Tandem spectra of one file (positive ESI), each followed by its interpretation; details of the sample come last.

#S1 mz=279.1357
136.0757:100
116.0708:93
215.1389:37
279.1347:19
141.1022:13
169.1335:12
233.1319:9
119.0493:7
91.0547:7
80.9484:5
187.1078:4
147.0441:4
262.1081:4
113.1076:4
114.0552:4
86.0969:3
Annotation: Ion formula probably C11H23N2O4S+. RT = 133 s.
Annotated peaks: 279.1347: C11H23N2O4S+ precursor; 233.1319: C10H21N2O2S+; 215.1389: C10H19N2O3+; 187.1078: C8H15N2O3+; 169.1335: C9H17N2O+; 147.0441: C9H7O2+; 141.1022: C7H13N2O+; 136.0757: C8H10NO+; 119.0493: C8H7O+; 116.0708: C5H10NO2+; 91.0547: C7H7+

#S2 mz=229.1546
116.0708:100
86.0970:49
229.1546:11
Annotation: C11H21N2O3+; most likely C11H20N2O3 as [M+H]+. No structure assigned. Likely class: Carboxylic acids and derivatives. RT = 169 s.
Chance of each structure for C11H20N2O3 [M+H]+: H-Ile-Pro-OH, CCC(C)C(N)C(=O)N1CCCC1C(=O)O (29%); Leucylproline, CC(C)CC(N)C(=O)N1CCCC1C(=O)O (17%); something else (54%)
Annotated peaks: 229.1546: C11H21N2O3+ precursor; 116.0708: C5H10NO2+; 86.0970: C5H12N+

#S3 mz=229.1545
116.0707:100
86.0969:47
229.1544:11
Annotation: C11H21N2O3+; most likely C11H20N2O3 as [M+H]+. No structure assigned. Likely class: Carboxylic acids and derivatives. RT = 163 s.
Chance of each structure for C11H20N2O3 [M+H]+: H-Ile-Pro-OH, CCC(C)C(N)C(=O)N1CCCC1C(=O)O (29%); Leucylproline, CC(C)CC(N)C(=O)N1CCCC1C(=O)O (17%); something else (54%)
Annotated peaks: 229.1544: C11H21N2O3+ precursor; 116.0707: C5H10NO2+; 86.0969: C5H12N+

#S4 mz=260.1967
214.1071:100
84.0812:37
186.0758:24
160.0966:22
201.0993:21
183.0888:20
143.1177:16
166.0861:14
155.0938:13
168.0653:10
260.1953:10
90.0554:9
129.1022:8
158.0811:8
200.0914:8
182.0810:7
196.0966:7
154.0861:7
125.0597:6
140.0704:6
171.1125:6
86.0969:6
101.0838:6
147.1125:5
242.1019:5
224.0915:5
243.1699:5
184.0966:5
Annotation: Composition C12H26N3O3+; not identified further. A better scan would help confirm this. RT = 63 s

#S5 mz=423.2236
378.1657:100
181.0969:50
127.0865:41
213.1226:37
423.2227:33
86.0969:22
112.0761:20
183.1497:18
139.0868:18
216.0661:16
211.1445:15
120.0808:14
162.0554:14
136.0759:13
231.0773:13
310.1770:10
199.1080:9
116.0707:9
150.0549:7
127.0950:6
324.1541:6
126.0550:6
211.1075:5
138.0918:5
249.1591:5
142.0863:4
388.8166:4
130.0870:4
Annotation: Ion formula probably C20H31N4O6+. RT = 192 s.
Annotated peaks: 423.2227: C20H31N4O6+ precursor; 378.1657: C18H24N3O6+; 310.1770: C15H24N3O4+; 249.1591: C14H21N2O2+; 231.0773: C12H11N2O3+; 216.0661: C12H10NO3+; 211.1445: C11H19N2O2+; 211.1075: C10H15N2O3+; 199.1080: C9H15N2O3+; 183.1497: C10H19N2O+; 181.0969: C9H13N2O2+; 162.0554: C9H8NO2+; 150.0549: C8H8NO2+; 142.0863: C7H12NO2+; 139.0868: C7H11N2O+; 138.0918: C8H12NO+; 136.0759: C8H10NO+; 130.0870: C6H12NO2+; 127.0865: C6H11N2O+; 126.0550: C6H8NO2+; 120.0808: C8H10N+; 116.0707: C5H10NO2+; 112.0761: C6H10NO+; 86.0969: C5H12N+

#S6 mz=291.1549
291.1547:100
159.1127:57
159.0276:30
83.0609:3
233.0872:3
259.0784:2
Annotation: C12H23N2O6+; most likely C12H22N2O6 as [M+H]+. No structure assigned. A better scan would help confirm this. RT = 54 s.
Annotated peaks: 291.1547: C12H23N2O6+ precursor; 159.1127: C7H15N2O2+; 83.0609: C4H7N2+

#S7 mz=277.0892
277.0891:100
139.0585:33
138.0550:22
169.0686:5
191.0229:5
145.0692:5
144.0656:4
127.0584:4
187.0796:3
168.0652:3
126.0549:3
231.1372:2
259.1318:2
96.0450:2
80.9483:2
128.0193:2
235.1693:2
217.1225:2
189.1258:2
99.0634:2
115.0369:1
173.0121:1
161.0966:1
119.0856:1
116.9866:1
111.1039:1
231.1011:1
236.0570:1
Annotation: Small ions: 168.0652 C8H10NO3+, 144.0656 C6H10NO3+, 138.0550 C7H8NO2+, 126.0549 C6H8NO2+. RT = 89 s

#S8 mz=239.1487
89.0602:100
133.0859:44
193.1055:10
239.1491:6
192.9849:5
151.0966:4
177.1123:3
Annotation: [M+H]+ of C10H22O6, probably pentaethylene glycol, OCCOCCOCCOCCOCCO. Likely class: Organooxygen compounds. RT = 156 s.
Chance of each structure for C10H22O6 [M+H]+: pentaethylene glycol, OCCOCCOCCOCCOCCO (88%); something else (12%)
Annotated peaks: 239.1491: C10H23O6+ precursor; 133.0859: C6H13O3+; 89.0602: C4H9O2+

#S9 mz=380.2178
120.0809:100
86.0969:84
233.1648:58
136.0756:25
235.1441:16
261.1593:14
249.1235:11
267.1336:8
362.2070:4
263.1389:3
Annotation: [M+H]+ of C19H29N3O5; a weak lead is Leu-Phe-Thr, CC(C)CC(N)C(=O)NC(Cc1ccccc1)C(=O)NC(C(=O)O)C(C)O or something close to it. Likely class: Polypeptides. RT = 219 s.
Chance of each structure for C19H29N3O5 [M+H]+: Ile-Phe-Thr, CCC(C)C(N)C(=O)NC(Cc1ccccc1)C(=O)NC(C(=O)O)C(C)O (22%); Leu-Phe-Thr, CC(C)CC(N)C(=O)NC(Cc1ccccc1)C(=O)NC(C(=O)O)C(C)O (19%); something else (59%)
Annotated peaks: 362.2070: C19H28N3O4+; 267.1336: C13H19N2O4+; 261.1593: C15H21N2O2+; 249.1235: C13H17N2O3+; 235.1441: C13H19N2O2+; 233.1648: C14H21N2O+; 136.0756: C8H10NO+; 120.0809: C8H10N+; 86.0969: C5H12N+

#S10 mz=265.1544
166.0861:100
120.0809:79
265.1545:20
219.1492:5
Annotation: [M+H]+ of C14H20N2O3; a weak lead is 2-(5-aminopentanoylamino)-3-phenylpropanoic acid, NCCCCC(=O)NC(Cc1ccccc1)C(=O)O or something close to it. Likely class: Carboxylic acids and derivatives. RT = 206 s.
Chance of each structure for C14H20N2O3 [M+H]+: 2-(5-aminopentanoylamino)-3-phenylpropanoic acid, NCCCCC(=O)NC(Cc1ccccc1)C(=O)O (24%); 2-(4-aminopentanoylamino)-3-phenylpropanoic acid, CC(N)CCC(=O)NC(Cc1ccccc1)C(=O)O (11%); 2-[(4-amino-2-methylbutanoyl)amino]-3-phenylpropanoic acid, CC(CCN)C(=O)NC(Cc1ccccc1)C(=O)O (4%); something else (61%)
Annotated peaks: 265.1545: C14H21N2O3+ precursor; 219.1492: C13H19N2O+; 166.0861: C9H12NO2+; 120.0809: C8H10N+

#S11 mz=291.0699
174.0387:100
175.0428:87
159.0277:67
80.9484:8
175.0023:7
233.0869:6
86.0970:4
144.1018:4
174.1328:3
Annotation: Tentatively Inosine, O=c1nc[nH]c2c1ncn2C1OC(CO)C(O)C1O (C10H12N4O5, [M+Na]+). Another ion of the same compound would help confirm this. RT = 64 s.
Annotated peaks: 174.0387: C4H6N4O4+•; 159.0277: C5H4N4NaO+

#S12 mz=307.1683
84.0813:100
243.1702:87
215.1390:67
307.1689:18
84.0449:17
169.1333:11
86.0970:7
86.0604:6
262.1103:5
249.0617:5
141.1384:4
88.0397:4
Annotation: Candidate ion formulas, none certain: C13H27N2O4S+, score 0.57. The first would be C13H26N2O4S as [M+H]+. Under C13H27N2O4S+: fragment formulas: 262.1103 C11H20NO4S+, 243.1702 C12H23N2O3+, 215.1390 C10H19N2O3+, 169.1333 C9H17N2O+, 141.1384 C8H17N2+, 86.0970 C5H12N+, 86.0604 C4H8NO+, 84.0813 C5H10N+, 84.0449 C4H6NO+. RT = 165 s

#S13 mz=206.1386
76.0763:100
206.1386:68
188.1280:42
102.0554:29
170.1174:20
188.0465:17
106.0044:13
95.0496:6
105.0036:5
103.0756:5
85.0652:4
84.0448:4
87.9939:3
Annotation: [M+H]+ of C9H19NO4, probably Dexpanthenol, CC(C)(CO)C(O)C(=O)NCCCO. Likely class: Fatty Acyls. RT = 108 s.
Chance of each structure for C9H19NO4 [M+H]+: Dexpanthenol, CC(C)(CO)C(O)C(=O)NCCCO (83%); something else (17%)
Annotated peaks: 206.1386: C9H20NO4+ precursor; 188.1280: C9H18NO3+; 170.1174: C9H16NO2+; 103.0756: C5H11O2+; 102.0554: C4H8NO2+; 95.0496: C6H7O+; 85.0652: C5H9O+; 76.0763: C3H10NO+

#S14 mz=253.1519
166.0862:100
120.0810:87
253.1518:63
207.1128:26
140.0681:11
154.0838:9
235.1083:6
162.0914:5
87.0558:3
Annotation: C11H22N2NaO3+; most likely C11H22N2O3 as [M+Na]+. No structure assigned. Likely class: Carboxylic acids and derivatives. RT = 152 s.
Annotated peaks: 253.1518: C11H22N2NaO3+ precursor; 166.0862: C9H12NO2+; 162.0914: C10H12NO+; 154.0838: C6H13NNaO2+; 140.0681: C5H11NNaO2+; 120.0810: C8H10N+

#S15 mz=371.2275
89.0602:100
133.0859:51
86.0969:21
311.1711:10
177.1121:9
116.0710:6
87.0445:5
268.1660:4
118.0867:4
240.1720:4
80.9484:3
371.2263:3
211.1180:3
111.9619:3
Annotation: Small ions: 133.0859 C6H13O3+, 116.0710 C5H10NO2+, 89.0602 C4H9O2+, 86.0969 C5H12N+. Possible markers: 133.0859 (polyethylene glycol unit), 89.0602 (polyethylene glycol unit), 86.0969 (leucine or isoleucine immonium). RT = 221 s

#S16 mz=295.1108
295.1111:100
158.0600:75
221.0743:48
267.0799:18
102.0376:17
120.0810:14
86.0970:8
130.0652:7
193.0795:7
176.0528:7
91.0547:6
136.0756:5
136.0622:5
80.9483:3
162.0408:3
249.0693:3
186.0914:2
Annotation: Ion formula probably C14H19N2O3S+. RT = 197 s.
Annotated peaks: 295.1111: C14H19N2O3S+ precursor; 267.0799: C12H15N2O3S+; 221.0743: C11H13N2OS+; 193.0795: C10H13N2S+; 176.0528: C10H10NS+; 158.0600: C10H8NO+; 136.0756: C8H10NO+; 130.0652: C9H8N+; 120.0810: C8H10N+; 102.0376: C4H8NS+; 91.0547: C7H7+; 86.0970: C5H12N+

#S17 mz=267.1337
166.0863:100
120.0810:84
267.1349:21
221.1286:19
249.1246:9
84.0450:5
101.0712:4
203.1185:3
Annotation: Likely H-Thr-Phe-OH, CC(O)C(N)C(=O)NC(Cc1ccccc1)C(=O)O or a close isomer (C13H18N2O4, [M+H]+). Likely class: Carboxylic acids and derivatives. RT = 163 s.
Chance of each structure for C13H18N2O4 [M+H]+: H-Thr-Phe-OH, CC(O)C(N)C(=O)NC(Cc1ccccc1)C(=O)O (86%); something else (14%)
Annotated peaks: 267.1349: C13H19N2O4+ precursor; 249.1246: C13H17N2O3+; 221.1286: C12H17N2O2+; 166.0863: C9H12NO2+; 120.0810: C8H10N+; 101.0712: C4H9N2O+; 84.0450: C4H6NO+

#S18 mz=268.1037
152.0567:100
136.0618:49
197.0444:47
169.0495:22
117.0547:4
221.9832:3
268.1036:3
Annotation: Likely Adenosine, Nc1ncnc2c1ncn2C1OC(CO)C(O)C1O or a close isomer (C10H13N5O4, [M+H]+). RT = 69 s.
Chance of each structure for C10H13N5O4 [M+H]+: Adenosine, Nc1ncnc2c1ncn2C1OC(CO)C(O)C1O (19%); something else (81%)
Annotated peaks: 268.1036: C10H14N5O4+ precursor; 152.0567: C5H6N5O+; 136.0618: C5H6N5+

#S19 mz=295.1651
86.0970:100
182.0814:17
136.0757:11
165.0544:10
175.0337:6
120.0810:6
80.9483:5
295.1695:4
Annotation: [M+H]+ of C15H22N2O4; a weak lead is H-Leu-Tyr-OH, CC(C)CC(N)C(=O)NC(Cc1ccc(O)cc1)C(=O)O or something close to it. Likely class: Carboxylic acids and derivatives. RT = 181 s.
Chance of each structure for C15H22N2O4 [M+H]+: H-Leu-Tyr-OH, CC(C)CC(N)C(=O)NC(Cc1ccc(O)cc1)C(=O)O (64%); Ile-Tyr, CCC(C)C(N)C(=O)NC(Cc1ccc(O)cc1)C(=O)O (11%); something else (25%)
Annotated peaks: 182.0814: C9H12NO3+; 165.0544: C9H9O3+; 136.0757: C8H10NO+; 120.0810: C8H10N+; 86.0970: C5H12N+

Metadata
Source given for the study: environmental samples
Mass spectrometer: Q Exactive
Preparation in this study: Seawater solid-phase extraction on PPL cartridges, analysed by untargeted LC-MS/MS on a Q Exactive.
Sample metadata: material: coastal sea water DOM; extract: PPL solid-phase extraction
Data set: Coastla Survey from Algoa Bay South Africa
